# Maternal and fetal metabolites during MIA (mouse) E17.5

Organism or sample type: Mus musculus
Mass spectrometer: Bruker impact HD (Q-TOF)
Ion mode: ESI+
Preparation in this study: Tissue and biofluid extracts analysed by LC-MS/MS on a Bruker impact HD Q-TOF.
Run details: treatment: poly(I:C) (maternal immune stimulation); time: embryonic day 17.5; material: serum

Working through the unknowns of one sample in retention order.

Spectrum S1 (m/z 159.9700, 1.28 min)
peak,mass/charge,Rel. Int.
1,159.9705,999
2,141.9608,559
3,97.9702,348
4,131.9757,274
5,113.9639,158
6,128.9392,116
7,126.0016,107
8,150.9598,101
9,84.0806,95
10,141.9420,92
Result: Likely inorganic or metal-containing ion.

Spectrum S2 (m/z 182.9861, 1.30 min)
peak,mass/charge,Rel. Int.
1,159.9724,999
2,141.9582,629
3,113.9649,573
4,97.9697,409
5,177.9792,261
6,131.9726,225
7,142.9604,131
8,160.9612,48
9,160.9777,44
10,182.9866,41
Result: Likely inorganic or metal-containing ion.

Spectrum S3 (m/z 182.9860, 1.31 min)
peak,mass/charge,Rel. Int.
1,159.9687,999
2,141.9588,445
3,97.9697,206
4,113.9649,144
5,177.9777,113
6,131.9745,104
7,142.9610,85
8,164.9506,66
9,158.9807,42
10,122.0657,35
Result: Likely inorganic or metal-containing ion.

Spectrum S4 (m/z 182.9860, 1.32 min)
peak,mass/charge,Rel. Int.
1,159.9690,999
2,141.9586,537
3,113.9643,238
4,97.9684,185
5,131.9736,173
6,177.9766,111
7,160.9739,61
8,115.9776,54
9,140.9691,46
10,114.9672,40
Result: Likely inorganic or metal-containing ion.

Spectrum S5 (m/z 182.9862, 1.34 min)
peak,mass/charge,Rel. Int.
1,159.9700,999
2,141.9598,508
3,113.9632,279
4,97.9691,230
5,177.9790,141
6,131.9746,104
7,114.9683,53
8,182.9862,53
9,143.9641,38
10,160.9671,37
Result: Likely inorganic or metal-containing ion.

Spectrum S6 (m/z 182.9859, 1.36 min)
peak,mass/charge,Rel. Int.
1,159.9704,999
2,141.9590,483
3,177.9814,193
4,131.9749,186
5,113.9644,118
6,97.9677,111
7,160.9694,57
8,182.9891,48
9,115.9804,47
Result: Likely inorganic or metal-containing ion.

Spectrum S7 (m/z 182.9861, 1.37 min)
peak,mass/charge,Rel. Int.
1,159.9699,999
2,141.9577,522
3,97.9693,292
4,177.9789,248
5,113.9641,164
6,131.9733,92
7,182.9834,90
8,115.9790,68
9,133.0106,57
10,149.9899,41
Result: Likely inorganic or metal-containing ion.

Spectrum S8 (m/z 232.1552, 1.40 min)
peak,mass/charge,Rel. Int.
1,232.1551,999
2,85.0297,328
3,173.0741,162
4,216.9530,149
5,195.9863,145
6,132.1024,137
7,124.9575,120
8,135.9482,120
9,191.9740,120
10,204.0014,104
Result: The ion is C11H22NO4+. A better scan would help confirm this.

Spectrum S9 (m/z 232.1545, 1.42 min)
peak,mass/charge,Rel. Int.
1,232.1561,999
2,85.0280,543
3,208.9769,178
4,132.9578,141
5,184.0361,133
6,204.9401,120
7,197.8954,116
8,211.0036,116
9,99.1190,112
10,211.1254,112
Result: Ion formula probably C11H22NO4+.

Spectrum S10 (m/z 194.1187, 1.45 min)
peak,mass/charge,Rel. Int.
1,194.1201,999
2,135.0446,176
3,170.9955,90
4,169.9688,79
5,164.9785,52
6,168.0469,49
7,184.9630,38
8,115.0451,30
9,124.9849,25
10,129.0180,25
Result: The ion is C11H16NO2+. A better scan would help confirm this.

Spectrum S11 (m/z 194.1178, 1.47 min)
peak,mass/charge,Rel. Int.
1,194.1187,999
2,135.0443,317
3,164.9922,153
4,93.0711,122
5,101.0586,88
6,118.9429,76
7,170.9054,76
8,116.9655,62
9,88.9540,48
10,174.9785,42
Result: The ion is C11H16NO2+.

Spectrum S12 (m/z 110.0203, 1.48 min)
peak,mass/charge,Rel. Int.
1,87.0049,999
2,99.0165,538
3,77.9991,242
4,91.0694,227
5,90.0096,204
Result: Probably not a sample metabolite as such: magnesium adduct ion, MgC2H7O2Na+. A better scan would help confirm this.

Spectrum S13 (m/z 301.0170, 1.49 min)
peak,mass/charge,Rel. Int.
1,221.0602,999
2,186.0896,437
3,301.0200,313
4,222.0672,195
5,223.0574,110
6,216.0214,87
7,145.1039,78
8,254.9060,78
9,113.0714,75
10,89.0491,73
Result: Mass differences fit SO3 to 221.0602.

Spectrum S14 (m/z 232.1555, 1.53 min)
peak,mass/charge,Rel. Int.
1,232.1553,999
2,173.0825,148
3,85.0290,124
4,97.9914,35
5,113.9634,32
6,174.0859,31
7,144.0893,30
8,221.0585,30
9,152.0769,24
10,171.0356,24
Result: The ion is C11H22NO4+.

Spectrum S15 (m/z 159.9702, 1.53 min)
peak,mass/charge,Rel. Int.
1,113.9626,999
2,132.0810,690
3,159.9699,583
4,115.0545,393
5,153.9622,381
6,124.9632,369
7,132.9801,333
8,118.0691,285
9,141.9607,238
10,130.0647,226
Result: Ion formula probably C4H2NO4S+. A better scan would help confirm this.

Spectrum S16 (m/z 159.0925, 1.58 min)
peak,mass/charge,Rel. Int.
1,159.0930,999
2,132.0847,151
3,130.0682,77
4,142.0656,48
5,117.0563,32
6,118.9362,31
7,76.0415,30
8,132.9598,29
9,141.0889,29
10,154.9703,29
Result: Likely formula C10H10N2 ([M+H]+, ion C10H11N2+).

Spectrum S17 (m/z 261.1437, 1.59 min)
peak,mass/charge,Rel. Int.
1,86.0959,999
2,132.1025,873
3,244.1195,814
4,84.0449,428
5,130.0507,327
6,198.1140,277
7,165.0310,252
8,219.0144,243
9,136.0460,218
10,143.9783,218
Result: Mass differences fit NH3 to 244.1195, C5H7NO3 to 132.1025. Tentative formulas, best first: C11H21N2O5+ (52% of fragment height). If right, neutral C11H20N2O5, [M+H]+. If C11H21N2O5+: fragment formulas: 244.1195 C11H18NO5+, 198.1140 C10H16NO3+, 132.1025 C6H14NO2+, 130.0507 C5H8NO3+, 86.0959 C5H12N+, 84.0449 C4H6NO+. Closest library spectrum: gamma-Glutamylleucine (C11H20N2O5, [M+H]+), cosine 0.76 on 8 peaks; too weak to name it.

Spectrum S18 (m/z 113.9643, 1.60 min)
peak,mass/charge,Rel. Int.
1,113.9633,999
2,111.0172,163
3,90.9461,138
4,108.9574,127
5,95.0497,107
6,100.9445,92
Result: Probably not a sample metabolite as such: iron adduct ion, FeC2H4NO+. A better scan would help confirm this.

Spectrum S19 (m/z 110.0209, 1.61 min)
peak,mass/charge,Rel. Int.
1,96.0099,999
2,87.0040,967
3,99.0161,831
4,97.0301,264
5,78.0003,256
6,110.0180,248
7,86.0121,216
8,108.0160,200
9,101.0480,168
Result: Probably not a sample metabolite as such: magnesium adduct ion, MgC2H7O2Na+.

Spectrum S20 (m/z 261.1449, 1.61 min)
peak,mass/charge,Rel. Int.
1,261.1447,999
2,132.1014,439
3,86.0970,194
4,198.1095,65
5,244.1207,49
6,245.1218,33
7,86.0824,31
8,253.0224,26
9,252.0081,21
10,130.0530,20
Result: Likely formula C11H20N2O5 ([M+H]+, ion C11H21N2O5+). A better scan would help confirm this.
Assigned peaks: m/z 86.0970 C5H12N+; m/z 132.1014 C6H14NO2+; m/z 244.1207 C11H18NO5+ (loss of NH3); m/z 261.1447 precursor
Structure candidates for C11H20N2O5 [M+H]+, most likely first: 41% gamma-Glutamylleucine, CC(C)CC(NC(=O)CCC(N)C(=O)O)C(=O)O; 22% gamma-Glu-Ile, CCC(C)C(NC(=O)CCC(N)C(=O)O)C(=O)O; 5% 2-[[(4S)-4-amino-4-carboxybutanoyl]amino]hexanoic acid, CCCCC(NC(=O)CCC(N)C(=O)O)C(=O)O; 32% none of these

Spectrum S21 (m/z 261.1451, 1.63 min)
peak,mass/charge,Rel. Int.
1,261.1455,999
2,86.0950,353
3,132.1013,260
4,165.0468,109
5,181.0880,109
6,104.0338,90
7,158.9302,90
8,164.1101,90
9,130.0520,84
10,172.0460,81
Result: The ion is C11H21N2O5+.

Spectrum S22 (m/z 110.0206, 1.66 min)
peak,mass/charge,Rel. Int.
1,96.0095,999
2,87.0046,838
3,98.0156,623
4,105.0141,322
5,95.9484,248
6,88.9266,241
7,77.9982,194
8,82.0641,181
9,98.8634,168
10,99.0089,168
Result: Unassigned.

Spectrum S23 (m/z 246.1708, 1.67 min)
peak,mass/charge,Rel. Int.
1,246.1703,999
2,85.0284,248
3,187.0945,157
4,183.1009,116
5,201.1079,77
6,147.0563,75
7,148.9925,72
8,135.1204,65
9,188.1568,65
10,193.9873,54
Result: Ion formula probably C12H24NO4+.

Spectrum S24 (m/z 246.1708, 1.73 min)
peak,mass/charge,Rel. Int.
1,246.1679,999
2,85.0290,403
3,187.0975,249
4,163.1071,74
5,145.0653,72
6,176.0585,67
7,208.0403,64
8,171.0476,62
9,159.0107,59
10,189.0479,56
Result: Mass differences fit C3H9N to 187.0975.

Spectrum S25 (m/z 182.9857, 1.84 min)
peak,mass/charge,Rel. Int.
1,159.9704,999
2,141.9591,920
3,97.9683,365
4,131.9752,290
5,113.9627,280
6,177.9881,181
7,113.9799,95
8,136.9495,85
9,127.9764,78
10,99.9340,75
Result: Likely inorganic or metal-containing ion.

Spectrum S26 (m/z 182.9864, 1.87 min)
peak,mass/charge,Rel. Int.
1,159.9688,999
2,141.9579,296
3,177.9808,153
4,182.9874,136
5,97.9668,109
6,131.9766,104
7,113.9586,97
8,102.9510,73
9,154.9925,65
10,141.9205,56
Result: Likely inorganic or metal-containing ion.

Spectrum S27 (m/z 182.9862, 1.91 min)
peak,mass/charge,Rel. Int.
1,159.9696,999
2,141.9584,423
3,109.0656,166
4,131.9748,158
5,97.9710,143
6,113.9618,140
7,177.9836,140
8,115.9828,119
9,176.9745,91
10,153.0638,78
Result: Likely inorganic or metal-containing ion.

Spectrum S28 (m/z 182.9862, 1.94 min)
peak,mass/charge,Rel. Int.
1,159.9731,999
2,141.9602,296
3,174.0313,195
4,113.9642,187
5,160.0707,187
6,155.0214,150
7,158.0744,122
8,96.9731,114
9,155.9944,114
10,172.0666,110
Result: Likely inorganic or metal-containing ion. A better scan would help confirm this.

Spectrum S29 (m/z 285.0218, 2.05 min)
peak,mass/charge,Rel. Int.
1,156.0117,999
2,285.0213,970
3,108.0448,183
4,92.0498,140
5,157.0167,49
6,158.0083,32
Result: Tentatively Sulfachloropyridazine, Nc1ccc(S(=O)(=O)Nc2ccc(Cl)nn2)cc1 (C10H9ClN4O2S, [M+H]+). Class: Benzene and substituted derivatives.
Assigned peaks: m/z 92.0498 C6H6N+; m/z 108.0448 C6H6NO+; m/z 156.0117 C6H6NO2S+; m/z 285.0213 precursor
Structure candidates for C10H9ClN4O2S [M+H]+, most likely first: 59% Sulfachloropyridazine, Nc1ccc(S(=O)(=O)Nc2ccc(Cl)nn2)cc1; 4% Sulfaclozine, Nc1ccc(S(=O)(=O)Nc2cncc(Cl)n2)cc1; 37% none of these

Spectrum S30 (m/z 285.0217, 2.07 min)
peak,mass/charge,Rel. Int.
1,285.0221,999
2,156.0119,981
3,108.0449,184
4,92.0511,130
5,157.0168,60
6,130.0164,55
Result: Tentatively Sulfachloropyridazine, Nc1ccc(S(=O)(=O)Nc2ccc(Cl)nn2)cc1 (C10H9ClN4O2S, [M+H]+). Class: Benzene and substituted derivatives.
Assigned peaks: m/z 92.0511 C6H6N+; m/z 108.0449 C6H6NO+; m/z 130.0164 C4H5ClN3+; m/z 156.0119 C6H6NO2S+; m/z 285.0221 precursor
Structure candidates for C10H9ClN4O2S [M+H]+, most likely first: 59% Sulfachloropyridazine, Nc1ccc(S(=O)(=O)Nc2ccc(Cl)nn2)cc1; 4% Sulfaclozine, Nc1ccc(S(=O)(=O)Nc2cncc(Cl)n2)cc1; 37% none of these

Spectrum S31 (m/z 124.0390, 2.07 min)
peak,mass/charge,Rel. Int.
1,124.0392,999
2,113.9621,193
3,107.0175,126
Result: Ion formula probably C6H6NO2+. A better scan would help confirm this.

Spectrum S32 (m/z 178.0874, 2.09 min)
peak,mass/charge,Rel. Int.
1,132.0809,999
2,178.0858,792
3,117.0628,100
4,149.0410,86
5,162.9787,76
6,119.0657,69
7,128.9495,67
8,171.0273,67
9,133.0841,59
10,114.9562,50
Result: The ion is C10H12NO2+. A better scan would help confirm this.
Assigned peaks: m/z 132.0809 C9H10N+ (loss of CH2O2); m/z 178.0858 precursor

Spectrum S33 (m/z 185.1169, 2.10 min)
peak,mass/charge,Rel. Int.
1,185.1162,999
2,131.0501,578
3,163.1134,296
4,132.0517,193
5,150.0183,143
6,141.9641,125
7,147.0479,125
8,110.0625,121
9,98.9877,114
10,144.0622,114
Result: No annotation.

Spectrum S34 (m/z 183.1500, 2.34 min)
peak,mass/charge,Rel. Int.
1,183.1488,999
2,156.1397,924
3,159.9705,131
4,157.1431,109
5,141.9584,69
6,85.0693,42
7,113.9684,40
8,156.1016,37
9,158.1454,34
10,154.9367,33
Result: Likely formula C10H18N2O ([M+H]+, ion C10H19N2O+). A better scan would help confirm this.
Assigned peaks: m/z 156.1397 C9H18NO+ (loss of HCN); m/z 183.1488 precursor
